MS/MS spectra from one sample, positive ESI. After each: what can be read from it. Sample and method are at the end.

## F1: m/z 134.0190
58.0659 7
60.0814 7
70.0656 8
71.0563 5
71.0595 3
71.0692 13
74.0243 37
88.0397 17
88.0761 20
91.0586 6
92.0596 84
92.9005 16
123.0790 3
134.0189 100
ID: No confident match or formula. Retention 17 s.

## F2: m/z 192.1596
59.0498 13 C3H7O+
62.9824 6
81.0704 5 C6H9+
90.9036 9
98.0968 53 C6H12N+
100.0218 7
109.9033 13
116.1072 14 C6H14NO+
146.0270 15
150.9363 19
156.1382 22 C9H18NO+
168.9470 30
174.1488 76 C9H20NO2+
192.1594 100 precursor
ID: [M+H]+ of C9H21NO3; best candidate, uncertain: Triisopropanolamine, CC(O)CN(CC(C)O)CC(C)O. Retention 22 s.
Chance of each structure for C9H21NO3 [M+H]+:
Triisopropanolamine, CC(O)CN(CC(C)O)CC(C)O, p=65%
1-[2-hydroxypropan-2-yl(1-hydroxypropyl)amino]propan-1-ol, CCC(O)N(C(O)CC)C(C)(C)O, p=3%
something else, p=32%

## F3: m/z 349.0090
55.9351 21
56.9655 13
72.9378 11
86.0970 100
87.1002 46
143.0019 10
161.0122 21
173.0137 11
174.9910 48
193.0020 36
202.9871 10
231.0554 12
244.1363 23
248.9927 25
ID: Likely iron adduct ion: FeC8H13N4O8+. A better scan would help confirm this. Retention 30 s.

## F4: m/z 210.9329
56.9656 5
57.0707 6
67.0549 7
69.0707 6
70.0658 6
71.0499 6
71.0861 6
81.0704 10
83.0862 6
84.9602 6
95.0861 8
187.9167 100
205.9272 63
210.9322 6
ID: Likely iron adduct ion: FeC7H2NO2Na+. A better scan would help confirm this. Retention 37 s.

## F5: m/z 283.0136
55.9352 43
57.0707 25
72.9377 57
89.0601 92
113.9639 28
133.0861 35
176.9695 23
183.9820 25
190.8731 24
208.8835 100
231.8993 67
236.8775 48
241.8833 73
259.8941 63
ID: Likely inorganic or metal-containing ion. Retention 41 s.

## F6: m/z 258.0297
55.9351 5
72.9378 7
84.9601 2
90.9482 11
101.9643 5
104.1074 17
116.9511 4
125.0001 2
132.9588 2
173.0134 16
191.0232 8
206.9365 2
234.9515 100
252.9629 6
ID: Likely inorganic or metal-containing ion. Retention 45 s.

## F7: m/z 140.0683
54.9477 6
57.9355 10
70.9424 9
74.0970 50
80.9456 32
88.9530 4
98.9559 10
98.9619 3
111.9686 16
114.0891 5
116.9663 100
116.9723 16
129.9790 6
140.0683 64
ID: Likely inorganic or metal-containing ion. A better scan would help confirm this. Retention 46 s.

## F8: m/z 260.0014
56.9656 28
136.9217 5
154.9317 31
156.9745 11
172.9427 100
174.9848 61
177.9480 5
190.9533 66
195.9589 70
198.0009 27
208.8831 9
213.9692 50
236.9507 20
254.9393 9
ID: Likely inorganic or metal-containing ion. Retention 81 s.

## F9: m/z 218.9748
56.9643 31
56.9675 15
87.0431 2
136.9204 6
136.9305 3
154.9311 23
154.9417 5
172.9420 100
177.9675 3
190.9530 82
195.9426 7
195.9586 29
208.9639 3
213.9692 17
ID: Likely inorganic or metal-containing ion. Retention 82 s.

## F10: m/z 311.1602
67.0548 4 C5H7+
69.0704 4 C5H9+
73.0290 5 C3H5O2+
84.0813 41 C5H10N+
86.0968 7 C5H12N+
89.0601 5 C4H9O2+
125.0473 8 C6H7NO2+•
126.0916 2 C7H12NO+
130.0864 12 C6H12NO2+
140.0707 28 C7H10NO2+
154.0862 4 C8H12NO2+
156.0772 2
269.1493 4 C13H21N2O4+
311.1601 100 precursor
ID: Ion C15H23N2O5+, likely [M+H]+ of C15H22N2O5; structure open. Retention 92 s.

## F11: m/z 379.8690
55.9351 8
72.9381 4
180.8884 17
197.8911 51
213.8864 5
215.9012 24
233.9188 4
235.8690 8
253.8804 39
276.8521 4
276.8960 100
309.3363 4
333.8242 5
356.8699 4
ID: Likely inorganic or metal-containing ion. Retention 94 s.

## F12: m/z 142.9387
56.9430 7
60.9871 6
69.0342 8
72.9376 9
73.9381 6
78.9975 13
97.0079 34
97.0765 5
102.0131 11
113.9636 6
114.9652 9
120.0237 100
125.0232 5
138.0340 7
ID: Unassigned. Retention 105 s.

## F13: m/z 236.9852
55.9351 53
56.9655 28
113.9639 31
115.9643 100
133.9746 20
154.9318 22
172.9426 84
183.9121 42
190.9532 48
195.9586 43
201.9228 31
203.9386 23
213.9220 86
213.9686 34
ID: Likely inorganic or metal-containing ion. Retention 114 s.

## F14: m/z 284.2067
57.0709 6 C4H9+
71.0007 9
71.0041 17
73.0290 57 C3H5O2+
89.0602 82 C4H9O2+
133.0857 54 C6H13O3+
180.9593 9
239.1485 100 C10H23O6+
241.8647 6
260.9326 31
278.9269 10
ID: Best ion formula, uncertain: C12H30NO6+. Retention 124 s.
Chance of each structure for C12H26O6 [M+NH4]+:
3,6,9,12,15-Pentaoxaheptadecan-1-ol, CCOCCOCCOCCOCCOCCO, p=24%
something else, p=76%

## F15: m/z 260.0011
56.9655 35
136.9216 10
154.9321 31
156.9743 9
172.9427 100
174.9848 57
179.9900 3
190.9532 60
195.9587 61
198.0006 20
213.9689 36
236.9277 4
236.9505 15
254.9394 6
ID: Likely inorganic or metal-containing ion. Retention 125 s.

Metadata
Acquired on: Q Exactive
Preparation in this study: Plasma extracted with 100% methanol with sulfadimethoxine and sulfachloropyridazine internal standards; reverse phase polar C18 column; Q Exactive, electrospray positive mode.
Method: polar C18, positive mode, Q Exactive
Run type: pooled QC
Title: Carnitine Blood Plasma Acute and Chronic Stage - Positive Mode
